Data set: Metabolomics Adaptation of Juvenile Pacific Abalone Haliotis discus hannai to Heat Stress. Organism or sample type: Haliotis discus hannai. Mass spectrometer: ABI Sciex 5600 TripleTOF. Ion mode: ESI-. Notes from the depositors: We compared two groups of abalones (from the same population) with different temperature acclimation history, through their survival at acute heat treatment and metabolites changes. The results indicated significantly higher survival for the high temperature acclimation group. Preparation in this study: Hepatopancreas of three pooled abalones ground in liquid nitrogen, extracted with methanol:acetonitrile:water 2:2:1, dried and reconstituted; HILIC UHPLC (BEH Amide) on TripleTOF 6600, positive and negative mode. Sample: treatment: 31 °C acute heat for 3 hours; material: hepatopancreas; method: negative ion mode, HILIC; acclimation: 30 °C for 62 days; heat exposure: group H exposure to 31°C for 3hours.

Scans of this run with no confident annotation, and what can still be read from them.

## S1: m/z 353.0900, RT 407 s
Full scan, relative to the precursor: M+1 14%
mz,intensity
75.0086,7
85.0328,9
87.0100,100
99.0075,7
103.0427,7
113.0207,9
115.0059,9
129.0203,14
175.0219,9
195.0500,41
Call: Low-mass fragments fit 87.0100 C3H3O3-, 75.0086 C2H3O3-.

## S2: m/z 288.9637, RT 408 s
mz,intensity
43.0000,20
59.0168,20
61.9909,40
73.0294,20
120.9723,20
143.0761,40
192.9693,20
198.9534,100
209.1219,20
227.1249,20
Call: Low-mass fragments fit 73.0294 C3H5O2-.

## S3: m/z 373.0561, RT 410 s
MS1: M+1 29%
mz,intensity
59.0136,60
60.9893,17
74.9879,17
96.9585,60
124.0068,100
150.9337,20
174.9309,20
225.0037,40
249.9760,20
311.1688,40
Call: Low-mass fragments fit 59.0136 C2H3O2-.

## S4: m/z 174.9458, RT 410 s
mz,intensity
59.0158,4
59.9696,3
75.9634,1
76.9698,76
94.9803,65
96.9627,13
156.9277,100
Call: Reads as inorganic or metal-containing ion.

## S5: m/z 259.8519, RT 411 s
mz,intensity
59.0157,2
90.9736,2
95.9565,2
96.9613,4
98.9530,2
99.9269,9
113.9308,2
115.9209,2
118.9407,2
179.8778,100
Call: Reads as inorganic or metal-containing ion.

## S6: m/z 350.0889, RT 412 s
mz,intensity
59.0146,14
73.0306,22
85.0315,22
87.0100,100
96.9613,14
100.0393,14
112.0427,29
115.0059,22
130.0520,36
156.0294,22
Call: Low-mass fragments fit 112.0427 C5H6NO2-, 87.0100 C3H3O3-, 85.0315 C4H5O2-, 73.0306 C3H5O2-, 59.0146 C2H3O2-.

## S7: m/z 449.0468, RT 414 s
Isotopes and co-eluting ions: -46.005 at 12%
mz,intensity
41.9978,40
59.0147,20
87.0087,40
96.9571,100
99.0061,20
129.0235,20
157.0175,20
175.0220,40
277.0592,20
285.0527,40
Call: Low-mass fragments fit 87.0087 C3H3O3-, 59.0147 C2H3O2-.

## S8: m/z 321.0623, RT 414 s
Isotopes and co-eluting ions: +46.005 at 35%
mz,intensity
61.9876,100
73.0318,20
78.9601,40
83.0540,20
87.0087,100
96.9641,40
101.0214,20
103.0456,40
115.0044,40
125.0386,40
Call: Low-mass fragments fit 115.0044 C4H3O4-, 87.0087 C3H3O3-.

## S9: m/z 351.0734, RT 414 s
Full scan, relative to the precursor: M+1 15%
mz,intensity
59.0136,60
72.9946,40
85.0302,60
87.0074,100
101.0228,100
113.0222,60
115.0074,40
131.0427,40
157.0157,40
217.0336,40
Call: Low-mass fragments fit 72.9946 C2HO3-, 59.0136 C2H3O2-.

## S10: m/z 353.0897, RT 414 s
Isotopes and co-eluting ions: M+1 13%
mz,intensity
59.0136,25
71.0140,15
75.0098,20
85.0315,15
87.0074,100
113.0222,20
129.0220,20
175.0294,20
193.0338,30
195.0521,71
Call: Low-mass fragments fit 85.0315 C4H5O2-, 75.0098 C2H3O3-, 71.0140 C3H3O2-, 59.0136 C2H3O2-.

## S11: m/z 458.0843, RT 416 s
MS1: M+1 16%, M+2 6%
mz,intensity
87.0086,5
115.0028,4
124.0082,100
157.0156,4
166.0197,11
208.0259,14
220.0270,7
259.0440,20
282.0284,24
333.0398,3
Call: Formula candidates: C17H20N3O10S- (97% of fragment height).

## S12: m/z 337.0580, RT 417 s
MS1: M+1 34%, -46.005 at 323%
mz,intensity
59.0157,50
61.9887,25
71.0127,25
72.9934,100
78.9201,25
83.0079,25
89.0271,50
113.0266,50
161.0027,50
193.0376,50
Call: Low-mass fragments fit 113.0266 C5H5O3-, 72.9934 C2HO3-, 59.0157 C2H3O2-.

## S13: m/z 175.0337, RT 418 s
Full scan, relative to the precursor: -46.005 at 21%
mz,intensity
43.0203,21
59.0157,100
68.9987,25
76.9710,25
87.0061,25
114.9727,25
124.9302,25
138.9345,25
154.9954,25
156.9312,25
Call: Formula candidates: C5H7N2O5- (37% of fragment height).

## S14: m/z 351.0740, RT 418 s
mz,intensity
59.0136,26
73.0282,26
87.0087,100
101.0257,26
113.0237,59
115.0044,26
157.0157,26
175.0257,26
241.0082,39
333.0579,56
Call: Low-mass fragments fit 115.0044 C4H3O4-, 87.0087 C3H3O3-, 59.0136 C2H3O2-.

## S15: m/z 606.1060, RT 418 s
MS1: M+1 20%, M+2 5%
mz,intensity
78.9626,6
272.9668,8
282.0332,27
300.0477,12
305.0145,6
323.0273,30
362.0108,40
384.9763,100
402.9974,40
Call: Formula candidates: C19H29NO19P- (95% of fragment height). Top candidate: [M-H]- of C19H30NO19P. Under C19H29NO19P-: assigned ions: 402.9974 C10H12O15P-, 323.0273 C10H11O12-, 300.0477 C15H11NO4P-, 272.9668 C5H6O11P-.

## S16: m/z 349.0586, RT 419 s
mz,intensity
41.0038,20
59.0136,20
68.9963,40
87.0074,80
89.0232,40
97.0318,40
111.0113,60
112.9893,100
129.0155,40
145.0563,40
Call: Low-mass fragments fit 97.0318 C5H5O2-, 59.0136 C2H3O2-, 41.0038 C2HO-.

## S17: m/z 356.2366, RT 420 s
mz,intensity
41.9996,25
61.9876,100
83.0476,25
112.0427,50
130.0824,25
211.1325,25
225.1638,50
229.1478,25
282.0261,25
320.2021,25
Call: Formula candidates: C16H39NO3PS- (54% of fragment height). Low-mass fragments fit 112.0427 C5H6NO2-.

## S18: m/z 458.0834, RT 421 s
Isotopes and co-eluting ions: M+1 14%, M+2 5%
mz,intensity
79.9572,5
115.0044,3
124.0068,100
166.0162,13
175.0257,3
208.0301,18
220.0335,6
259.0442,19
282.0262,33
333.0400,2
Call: Formula candidates: C21H20N3O5S2- (100% of fragment height).

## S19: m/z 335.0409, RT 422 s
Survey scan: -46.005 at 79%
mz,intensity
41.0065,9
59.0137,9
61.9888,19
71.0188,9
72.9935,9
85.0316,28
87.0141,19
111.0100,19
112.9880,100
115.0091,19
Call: Low-mass fragments fit 111.0100 C5H3O3-, 85.0316 C4H5O2-, 72.9935 C2HO3-, 59.0137 C2H3O2-.

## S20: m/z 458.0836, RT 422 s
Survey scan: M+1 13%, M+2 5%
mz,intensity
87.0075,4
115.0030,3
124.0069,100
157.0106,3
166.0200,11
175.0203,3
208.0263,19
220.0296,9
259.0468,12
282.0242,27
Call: Unassigned.

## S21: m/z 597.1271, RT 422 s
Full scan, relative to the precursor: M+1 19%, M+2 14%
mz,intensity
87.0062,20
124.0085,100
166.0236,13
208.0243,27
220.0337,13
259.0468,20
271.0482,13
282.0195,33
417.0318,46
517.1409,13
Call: No confident match or formula.

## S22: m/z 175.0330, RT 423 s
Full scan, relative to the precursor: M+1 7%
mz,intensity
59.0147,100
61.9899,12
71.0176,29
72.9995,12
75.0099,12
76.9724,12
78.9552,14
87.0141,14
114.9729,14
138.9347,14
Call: Low-mass fragments fit 75.0099 C2H3O3-.

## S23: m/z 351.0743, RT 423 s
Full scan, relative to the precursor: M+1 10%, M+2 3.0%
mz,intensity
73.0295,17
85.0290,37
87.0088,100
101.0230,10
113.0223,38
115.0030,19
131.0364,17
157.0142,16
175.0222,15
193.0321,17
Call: Formula candidates: C14H15N4O5S- (100% of fragment height). Low-mass fragments fit 115.0030 C4H3O4-, 87.0088 C3H3O3-, 73.0295 C3H5O2-.

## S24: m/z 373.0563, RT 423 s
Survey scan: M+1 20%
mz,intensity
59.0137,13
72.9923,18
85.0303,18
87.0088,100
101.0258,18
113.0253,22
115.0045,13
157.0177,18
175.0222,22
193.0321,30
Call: Low-mass fragments fit 115.0045 C4H3O4-, 87.0088 C3H3O3-, 85.0303 C4H5O2-, 72.9923 C2HO3-, 59.0137 C2H3O2-.

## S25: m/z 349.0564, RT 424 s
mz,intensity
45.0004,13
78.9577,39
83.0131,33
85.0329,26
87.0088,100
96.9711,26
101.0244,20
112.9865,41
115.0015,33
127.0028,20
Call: Low-mass fragments fit 87.0088 C3H3O3-.

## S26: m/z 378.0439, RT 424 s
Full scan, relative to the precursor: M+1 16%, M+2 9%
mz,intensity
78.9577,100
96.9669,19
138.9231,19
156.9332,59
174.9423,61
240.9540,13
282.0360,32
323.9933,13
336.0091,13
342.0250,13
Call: Precursor loses 2 H2O to 342.0250.

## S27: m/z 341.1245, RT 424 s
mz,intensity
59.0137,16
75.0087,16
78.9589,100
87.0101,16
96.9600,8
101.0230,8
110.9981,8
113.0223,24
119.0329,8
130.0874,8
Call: Low-mass fragments fit 87.0101 C3H3O3-, 75.0087 C2H3O3-, 59.0137 C2H3O2-.

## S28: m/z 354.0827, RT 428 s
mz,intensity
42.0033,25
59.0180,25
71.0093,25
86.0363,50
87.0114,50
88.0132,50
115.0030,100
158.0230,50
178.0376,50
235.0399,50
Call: Low-mass fragments fit 115.0030 C4H3O4-.

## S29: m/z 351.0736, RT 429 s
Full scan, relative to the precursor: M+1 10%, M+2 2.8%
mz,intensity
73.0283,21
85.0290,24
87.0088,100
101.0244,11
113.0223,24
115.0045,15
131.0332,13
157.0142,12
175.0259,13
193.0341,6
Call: Low-mass fragments fit 115.0045 C4H3O4-, 87.0088 C3H3O3-.

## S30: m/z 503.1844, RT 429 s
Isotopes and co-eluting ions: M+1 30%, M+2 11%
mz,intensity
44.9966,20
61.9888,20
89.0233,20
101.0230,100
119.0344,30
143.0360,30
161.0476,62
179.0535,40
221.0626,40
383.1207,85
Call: No confident match or formula.
